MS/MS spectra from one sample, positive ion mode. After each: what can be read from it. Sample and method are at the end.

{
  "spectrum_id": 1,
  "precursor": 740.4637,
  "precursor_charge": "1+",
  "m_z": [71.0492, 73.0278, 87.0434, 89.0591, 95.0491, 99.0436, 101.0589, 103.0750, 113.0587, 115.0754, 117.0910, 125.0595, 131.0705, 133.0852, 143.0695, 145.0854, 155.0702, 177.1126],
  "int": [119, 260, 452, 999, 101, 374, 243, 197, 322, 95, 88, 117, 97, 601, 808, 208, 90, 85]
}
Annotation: Tentatively HO-PEG16-OH, OCCOCCOCCOCCOCCOCCOCCOCCOCCOCCOCCOCCOCCOCCOCCOCCO or a related isomer (C32H66O17, [M+NH4]+). This spectrum alone may not be enough to confirm it. RT 5.8 min.
Chance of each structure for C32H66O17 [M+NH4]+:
  HO-PEG16-OH, OCCOCCOCCOCCOCCOCCOCCOCCOCCOCCOCCOCCOCCOCCOCCOCCO, p=0.32
  something else, p=0.68
Assigned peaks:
  155.0702 = C8H11O3+
  145.0854 = C7H13O3+
  143.0695 = C7H11O3+
  133.0852 = C6H13O3+
  131.0705 = C6H11O3+
  125.0595 = C7H9O2+
  117.0910 = C6H13O2+
  115.0754 = C6H11O2+
  113.0587 = C6H9O2+
  103.0750 = C5H11O2+
  101.0589 = C5H9O2+
  99.0436 = C5H7O2+
  95.0491 = C6H7O+
  89.0591 = C4H9O2+
  87.0434 = C4H7O2+
  73.0278 = C3H5O2+
  71.0492 = C4H7O+

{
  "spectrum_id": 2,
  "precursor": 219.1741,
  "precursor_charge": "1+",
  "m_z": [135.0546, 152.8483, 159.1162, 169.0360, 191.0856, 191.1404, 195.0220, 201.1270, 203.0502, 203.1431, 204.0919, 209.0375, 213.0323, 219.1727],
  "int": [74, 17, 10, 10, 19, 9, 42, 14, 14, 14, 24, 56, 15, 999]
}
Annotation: Best ion formula, uncertain: C15H23O+. This ion alone may not settle the call. RT 8.1 min.

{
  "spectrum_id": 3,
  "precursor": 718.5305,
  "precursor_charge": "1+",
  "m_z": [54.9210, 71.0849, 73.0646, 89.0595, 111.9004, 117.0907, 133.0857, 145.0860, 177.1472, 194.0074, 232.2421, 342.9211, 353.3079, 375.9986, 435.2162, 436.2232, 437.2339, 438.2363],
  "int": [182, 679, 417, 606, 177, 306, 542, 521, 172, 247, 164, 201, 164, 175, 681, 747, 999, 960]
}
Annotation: Best ion formula, uncertain: C35H76NO13+. RT 9.7 min.

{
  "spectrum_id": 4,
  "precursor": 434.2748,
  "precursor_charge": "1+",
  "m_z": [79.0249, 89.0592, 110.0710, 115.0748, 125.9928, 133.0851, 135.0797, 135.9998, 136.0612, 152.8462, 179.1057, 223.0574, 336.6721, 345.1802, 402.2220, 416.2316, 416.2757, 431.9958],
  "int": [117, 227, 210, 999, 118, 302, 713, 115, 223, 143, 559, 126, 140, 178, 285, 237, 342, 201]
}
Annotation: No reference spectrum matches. Ranked ion formulas (unconfirmed): C21H40NO8+, score 0.40. Small ions: 136.0612 C5H6N5+, 135.0797 C9H11O+, 133.0851 C6H13O3+, 115.0748 C6H11O2+, 110.0710 C5H8N3+, 89.0592 C4H9O2+. Possible markers: 136.0612 (protonated adenine), 133.0851 (polyethylene glycol unit), 110.0710 (histidine immonium). RT 6.7 min.

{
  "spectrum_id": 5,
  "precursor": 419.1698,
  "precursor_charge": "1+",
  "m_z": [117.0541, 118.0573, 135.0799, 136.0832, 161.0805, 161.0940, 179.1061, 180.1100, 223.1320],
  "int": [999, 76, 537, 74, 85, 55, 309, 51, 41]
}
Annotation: Best ion formula, uncertain: C22H27O8+. RT 7.6 min.
Assigned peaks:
  223.1320 = C13H19O3+
  179.1061 = C11H15O2+
  161.0805 = C7H13O4+
  135.0799 = C9H11O+
  117.0541 = C5H9O3+

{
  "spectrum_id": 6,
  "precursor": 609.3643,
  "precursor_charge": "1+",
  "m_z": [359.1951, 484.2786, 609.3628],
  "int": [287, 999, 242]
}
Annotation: Best ion formula, uncertain: C34H49N4O6+. Likely class: Tetrapyrroles and derivatives. RT 6.7 min.
Assigned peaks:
  609.3628 = C34H49N4O6+ precursor
  484.2786 = C27H38N3O5+
  359.1951 = C20H27N2O4+

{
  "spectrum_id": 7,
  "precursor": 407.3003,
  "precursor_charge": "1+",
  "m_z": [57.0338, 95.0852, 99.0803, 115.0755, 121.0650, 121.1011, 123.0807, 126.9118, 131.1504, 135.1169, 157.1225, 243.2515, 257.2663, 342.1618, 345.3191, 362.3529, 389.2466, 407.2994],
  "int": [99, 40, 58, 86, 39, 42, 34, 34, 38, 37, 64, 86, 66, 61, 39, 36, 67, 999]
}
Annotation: Best ion formula, uncertain: C21H43O7+. This ion alone may not settle the call. RT 8.3 min.

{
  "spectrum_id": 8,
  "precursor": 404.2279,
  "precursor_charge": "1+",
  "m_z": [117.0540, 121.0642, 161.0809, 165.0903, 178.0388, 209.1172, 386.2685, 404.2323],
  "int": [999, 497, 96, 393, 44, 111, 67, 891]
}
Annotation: Tentatively COC(=O)COCCOCCOCCOCCOCCOc1ccccc1 (C19H30O8, [M+NH4]+). Likely class: Phenol ethers. RT 7.0 min.
Chance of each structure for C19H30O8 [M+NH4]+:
  COC(=O)COCCOCCOCCOCCOCCOc1ccccc1, p=0.67
  something else, p=0.33
Assigned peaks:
  209.1172 = C12H17O3+
  165.0903 = C10H13O2+
  161.0809 = C7H13O4+
  121.0642 = C8H9O+
  117.0540 = C5H9O3+

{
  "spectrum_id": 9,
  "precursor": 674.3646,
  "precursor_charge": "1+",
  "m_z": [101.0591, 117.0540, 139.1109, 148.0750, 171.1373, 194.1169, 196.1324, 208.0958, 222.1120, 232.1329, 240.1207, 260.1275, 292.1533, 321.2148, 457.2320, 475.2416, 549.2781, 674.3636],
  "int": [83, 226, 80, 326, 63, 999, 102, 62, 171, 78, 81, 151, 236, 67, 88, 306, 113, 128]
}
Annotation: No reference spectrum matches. No confident formula. Small ions: 171.1373 C10H19O2+, 139.1109 C9H15O+, 117.0540 C5H9O3+, 101.0591 C5H9O2+. RT 8.5 min.

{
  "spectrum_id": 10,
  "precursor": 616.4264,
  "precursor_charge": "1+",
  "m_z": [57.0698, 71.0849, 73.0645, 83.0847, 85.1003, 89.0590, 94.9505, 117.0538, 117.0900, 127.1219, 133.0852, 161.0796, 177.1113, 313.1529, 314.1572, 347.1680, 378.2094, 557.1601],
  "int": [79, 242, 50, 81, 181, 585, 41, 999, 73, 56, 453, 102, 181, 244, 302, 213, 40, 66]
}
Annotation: Best ion formula, uncertain: C29H62NO12+. Likely class: Carboxylic acids and derivatives. RT 9.2 min.
Assigned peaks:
  177.1113 = C8H17O4+
  161.0796 = C7H13O4+
  133.0852 = C6H13O3+
  117.0900 = C6H13O2+
  117.0538 = C5H9O3+
  89.0590 = C4H9O2+
  85.1003 = C6H13+
  83.0847 = C6H11+
  73.0645 = C4H9O+
  71.0849 = C5H11+
  57.0698 = C4H9+

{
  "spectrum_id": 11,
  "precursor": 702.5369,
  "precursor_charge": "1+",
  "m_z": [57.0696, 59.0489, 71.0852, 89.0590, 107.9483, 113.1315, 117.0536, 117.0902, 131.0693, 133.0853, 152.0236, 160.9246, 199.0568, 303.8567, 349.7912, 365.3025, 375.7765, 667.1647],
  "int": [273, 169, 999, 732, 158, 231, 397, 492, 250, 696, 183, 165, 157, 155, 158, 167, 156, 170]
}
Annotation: C35H76NO12+; most likely C35H72O12 as [M+NH4]+. No structure assigned. RT 10.2 min.
Chance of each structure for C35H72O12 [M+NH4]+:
  CCCCCCCCCCCCCOCCOCCOCCOCCOCCOCCOCCOCCOCCOCCOCCO, p=0.43
  something else, p=0.57
Assigned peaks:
  365.3025 = C23H41O3+
  133.0853 = C6H13O3+
  131.0693 = C6H11O3+
  117.0902 = C6H13O2+
  117.0536 = C5H9O3+
  113.1315 = C8H17+
  89.0590 = C4H9O2+
  71.0852 = C5H11+
  59.0489 = C3H7O+
  57.0696 = C4H9+

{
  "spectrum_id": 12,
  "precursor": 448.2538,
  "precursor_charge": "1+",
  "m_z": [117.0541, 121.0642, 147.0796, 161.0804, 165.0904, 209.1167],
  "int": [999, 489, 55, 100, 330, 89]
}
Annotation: [M+NH4]+ of C21H34O9, probably COC(=O)COCCOCCOCCOCCOCCOCCOc1ccccc1. Likely class: Phenol ethers. RT 7.0 min.
Chance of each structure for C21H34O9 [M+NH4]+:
  COC(=O)COCCOCCOCCOCCOCCOCCOc1ccccc1, p=0.71
  something else, p=0.29
Assigned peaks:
  209.1167 = C12H17O3+
  165.0904 = C10H13O2+
  161.0804 = C7H13O4+
  147.0796 = C10H11O+
  121.0642 = C8H9O+
  117.0541 = C5H9O3+

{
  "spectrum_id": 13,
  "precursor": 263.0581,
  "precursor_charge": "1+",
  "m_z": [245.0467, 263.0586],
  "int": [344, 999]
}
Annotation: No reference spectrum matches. Ranked ion formulas (unconfirmed): C13H12ClN2O2+, score 0.85; C10H15O6S+, score 0.08. Top candidate: [M+H]+ of C13H11ClN2O2. Neutral losses: H2O to 245.0467. RT 5.9 min.

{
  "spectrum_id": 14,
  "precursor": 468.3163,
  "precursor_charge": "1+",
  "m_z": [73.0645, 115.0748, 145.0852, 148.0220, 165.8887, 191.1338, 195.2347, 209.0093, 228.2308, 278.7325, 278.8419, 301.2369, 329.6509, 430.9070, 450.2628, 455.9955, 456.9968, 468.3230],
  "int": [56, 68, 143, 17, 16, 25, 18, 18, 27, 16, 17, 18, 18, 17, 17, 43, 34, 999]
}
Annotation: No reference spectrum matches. No confident formula. Small ions: 145.0852 C7H13O3+, 115.0748 C6H11O2+, 73.0645 C4H9O+. RT 8.1 min.

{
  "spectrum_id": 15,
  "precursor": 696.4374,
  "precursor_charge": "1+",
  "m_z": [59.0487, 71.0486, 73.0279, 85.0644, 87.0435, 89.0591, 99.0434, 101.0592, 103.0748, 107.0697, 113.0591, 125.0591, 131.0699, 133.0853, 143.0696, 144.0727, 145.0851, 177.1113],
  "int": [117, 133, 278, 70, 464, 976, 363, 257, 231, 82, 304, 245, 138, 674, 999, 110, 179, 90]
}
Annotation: Tentatively HO-PEG15-OH, OCCOCCOCCOCCOCCOCCOCCOCCOCCOCCOCCOCCOCCOCCOCCO or a related isomer (C30H62O16, [M+NH4]+). This spectrum alone may not be enough to confirm it. RT 5.7 min.
Chance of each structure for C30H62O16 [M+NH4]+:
  HO-PEG15-OH, OCCOCCOCCOCCOCCOCCOCCOCCOCCOCCOCCOCCOCCOCCOCCO, p=0.27
  something else, p=0.73
Assigned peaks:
  177.1113 = C8H17O4+
  145.0851 = C7H13O3+
  143.0696 = C7H11O3+
  133.0853 = C6H13O3+
  131.0699 = C6H11O3+
  125.0591 = C7H9O2+
  113.0591 = C6H9O2+
  107.0697 = C4H11O3+
  103.0748 = C5H11O2+
  101.0592 = C5H9O2+
  99.0434 = C5H7O2+
  89.0591 = C4H9O2+
  87.0435 = C4H7O2+
  85.0644 = C5H9O+
  73.0279 = C3H5O2+
  71.0486 = C4H7O+
  59.0487 = C3H7O+

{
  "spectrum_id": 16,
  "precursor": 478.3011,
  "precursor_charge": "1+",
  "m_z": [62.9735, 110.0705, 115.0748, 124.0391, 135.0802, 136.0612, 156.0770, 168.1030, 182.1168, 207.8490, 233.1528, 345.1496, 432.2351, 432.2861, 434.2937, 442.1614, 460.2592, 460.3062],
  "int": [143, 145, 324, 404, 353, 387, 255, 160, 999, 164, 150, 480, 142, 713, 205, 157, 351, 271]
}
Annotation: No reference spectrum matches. No confident formula. Small ions: 136.0612 C5H6N5+, 135.0802 C9H11O+, 124.0391 C6H6NO2+, 115.0748 C6H11O2+, 110.0705 C5H8N3+. Possible markers: 136.0612 (protonated adenine). RT 6.8 min.

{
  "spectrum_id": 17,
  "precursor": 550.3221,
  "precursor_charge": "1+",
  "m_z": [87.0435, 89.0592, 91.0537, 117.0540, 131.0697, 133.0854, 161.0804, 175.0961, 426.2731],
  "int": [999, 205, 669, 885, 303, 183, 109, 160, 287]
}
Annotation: Tentatively COC(=O)COCCOCCOCCOCCOCCOCCOCCOCCOCc1ccccc1 or a related isomer (C26H44O11, [M+NH4]+). RT 7.1 min.
Chance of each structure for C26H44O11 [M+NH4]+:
  COC(=O)COCCOCCOCCOCCOCCOCCOCCOCCOCc1ccccc1, p=0.23
  O=C(O)CCOCCOCCOCCOCCOCCOCCOCCOCCOCc1ccccc1, p=0.17
  O=C(CCOCCOCCOCCOCCOCCOCCOCCOCCO)OCc1ccccc1, p=0.06
  COC(=O)CCOCCOCCOCCOCCOCCOCCOCCOCOCc1ccccc1 (in silico), p=0.03
  something else, p=0.51
Assigned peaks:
  175.0961 = C8H15O4+
  161.0804 = C7H13O4+
  133.0854 = C6H13O3+
  131.0697 = C6H11O3+
  117.0540 = C5H9O3+
  91.0537 = C7H7+
  89.0592 = C4H9O2+
  87.0435 = C4H7O2+

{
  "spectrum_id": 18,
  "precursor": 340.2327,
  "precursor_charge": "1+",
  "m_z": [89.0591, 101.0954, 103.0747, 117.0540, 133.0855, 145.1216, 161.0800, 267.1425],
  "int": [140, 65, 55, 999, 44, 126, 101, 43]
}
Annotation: [M+NH4]+ of C15H30O7, probably CCCCOCCOCCOCCOCCOCC(=O)OC. Likely class: Carboxylic acids and derivatives. RT 6.5 min.
Chance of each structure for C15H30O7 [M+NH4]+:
  CCCCOCCOCCOCCOCCOCC(=O)OC, p=0.73
  something else, p=0.27
Assigned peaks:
  267.1425 = C11H23O7+ (loss of C4H11N)
  161.0800 = C7H13O4+
  145.1216 = C8H17O2+
  133.0855 = C6H13O3+
  117.0540 = C5H9O3+
  103.0747 = C5H11O2+
  101.0954 = C6H13O+
  89.0591 = C4H9O2+

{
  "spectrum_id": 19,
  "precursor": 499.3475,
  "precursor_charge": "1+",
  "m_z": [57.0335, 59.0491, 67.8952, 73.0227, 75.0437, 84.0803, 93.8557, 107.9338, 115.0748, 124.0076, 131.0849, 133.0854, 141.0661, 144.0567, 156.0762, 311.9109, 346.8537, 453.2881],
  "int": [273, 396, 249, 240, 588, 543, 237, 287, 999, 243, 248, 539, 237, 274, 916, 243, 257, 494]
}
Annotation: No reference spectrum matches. No confident formula. Small ions: 156.0762 C6H10N3O2+, 133.0854 C6H13O3+, 131.0849 C10H11+, 115.0748 C6H11O2+, 84.0803 C5H10N+, 75.0437 C3H7O2+, 59.0491 C3H7O+, 57.0335 C3H5O+. Possible markers: 133.0854 (polyethylene glycol unit), 84.0803 (lysine or pipecolate immonium). RT 5.9 min.

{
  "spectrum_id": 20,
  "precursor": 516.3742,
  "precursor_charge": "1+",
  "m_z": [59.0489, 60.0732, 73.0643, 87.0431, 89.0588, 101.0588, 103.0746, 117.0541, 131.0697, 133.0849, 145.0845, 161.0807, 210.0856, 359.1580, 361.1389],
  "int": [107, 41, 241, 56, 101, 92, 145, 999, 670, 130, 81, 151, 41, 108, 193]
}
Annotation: C24H54NO10+; most likely C24H50O10 as [M+NH4]+. No structure assigned. RT 6.0 min.
Assigned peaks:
  161.0807 = C7H13O4+
  145.0845 = C7H13O3+
  133.0849 = C6H13O3+
  131.0697 = C6H11O3+
  117.0541 = C5H9O3+
  103.0746 = C5H11O2+
  101.0588 = C5H9O2+
  89.0588 = C4H9O2+
  87.0431 = C4H7O2+
  73.0643 = C4H9O+
  59.0489 = C3H7O+

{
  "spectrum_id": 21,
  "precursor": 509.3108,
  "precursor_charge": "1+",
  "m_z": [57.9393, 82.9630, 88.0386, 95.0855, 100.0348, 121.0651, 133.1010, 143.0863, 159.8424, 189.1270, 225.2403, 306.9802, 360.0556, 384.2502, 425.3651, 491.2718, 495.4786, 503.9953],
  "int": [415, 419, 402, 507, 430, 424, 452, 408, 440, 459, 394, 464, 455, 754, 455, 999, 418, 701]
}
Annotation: Best ion formula, uncertain: C28H45O8+. A better scan would help confirm this. RT 8.2 min.

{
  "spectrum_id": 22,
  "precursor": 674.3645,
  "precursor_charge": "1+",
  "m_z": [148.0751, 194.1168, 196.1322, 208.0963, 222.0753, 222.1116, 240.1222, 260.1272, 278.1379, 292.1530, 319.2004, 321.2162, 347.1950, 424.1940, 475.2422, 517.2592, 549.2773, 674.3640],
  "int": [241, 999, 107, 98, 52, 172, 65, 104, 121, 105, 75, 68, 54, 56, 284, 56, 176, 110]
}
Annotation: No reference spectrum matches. Ranked ion formulas (unconfirmed): C35H52N3O10+, score 0.26. RT 8.0 min.

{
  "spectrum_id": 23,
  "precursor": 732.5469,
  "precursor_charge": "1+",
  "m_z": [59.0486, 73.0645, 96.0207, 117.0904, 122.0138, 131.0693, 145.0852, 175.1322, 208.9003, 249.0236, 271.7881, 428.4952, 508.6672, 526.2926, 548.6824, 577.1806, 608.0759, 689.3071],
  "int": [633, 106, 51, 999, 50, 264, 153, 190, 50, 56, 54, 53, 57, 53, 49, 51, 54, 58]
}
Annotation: Best ion formula, uncertain: C36H78NO13+. RT 9.0 min.
Assigned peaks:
  249.0236 = C8H9O9+
  175.1322 = C9H19O3+
  145.0852 = C7H13O3+
  131.0693 = C6H11O3+
  117.0904 = C6H13O2+
  73.0645 = C4H9O+
  59.0486 = C3H7O+

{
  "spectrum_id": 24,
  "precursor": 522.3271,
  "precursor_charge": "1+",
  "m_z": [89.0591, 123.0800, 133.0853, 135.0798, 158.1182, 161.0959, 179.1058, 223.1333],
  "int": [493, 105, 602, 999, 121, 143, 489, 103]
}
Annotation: C25H48NO10+; most likely C25H44O10 as [M+NH4]+. No structure assigned. RT 6.8 min.
Chance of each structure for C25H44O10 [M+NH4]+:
  Cc1ccc(OCCOCCOCCOCCOCCOCCOCCOCCOCCO)cc1, p=0.39
  OCCOCCOCCOCCOCCOCCOCCOCCOCCOCc1ccccc1, p=0.06
  something else, p=0.55
Assigned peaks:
  179.1058 = C11H15O2+
  161.0959 = C11H13O+
  135.0798 = C9H11O+
  133.0853 = C6H13O3+
  123.0800 = C8H11O+
  89.0591 = C4H9O2+

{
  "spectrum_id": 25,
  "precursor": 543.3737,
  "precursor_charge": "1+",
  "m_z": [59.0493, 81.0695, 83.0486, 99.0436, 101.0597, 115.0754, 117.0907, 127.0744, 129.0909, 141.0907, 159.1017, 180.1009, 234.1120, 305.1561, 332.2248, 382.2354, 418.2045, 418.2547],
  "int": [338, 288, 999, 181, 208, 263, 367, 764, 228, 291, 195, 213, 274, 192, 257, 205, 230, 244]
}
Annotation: C26H55O11+; most likely C26H54O11 as [M+H]+. No structure assigned. A better scan would help confirm this. RT 6.3 min.
Assigned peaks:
  159.1017 = C8H15O3+
  141.0907 = C8H13O2+
  129.0909 = C7H13O2+
  127.0744 = C7H11O2+
  117.0907 = C6H13O2+
  115.0754 = C6H11O2+
  101.0597 = C5H9O2+
  99.0436 = C5H7O2+
  83.0486 = C5H7O+
  81.0695 = C6H9+
  59.0493 = C3H7O+

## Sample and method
Source given for the study: environmental samples
Acquired on: LTQ Orbitrap Elite
Study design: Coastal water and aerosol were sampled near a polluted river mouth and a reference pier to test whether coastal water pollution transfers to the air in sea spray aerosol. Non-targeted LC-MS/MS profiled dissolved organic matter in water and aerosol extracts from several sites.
Sample: setting: river water (Tijuana River); latitude and longitude as deposited: 32.55 N, 117.08 W; material: seawater or river water; site: Tijuana River; extract: PPL solid-phase extraction; method: LC-MS/MS positive mode, LTQ Orbitrap Elite
Project: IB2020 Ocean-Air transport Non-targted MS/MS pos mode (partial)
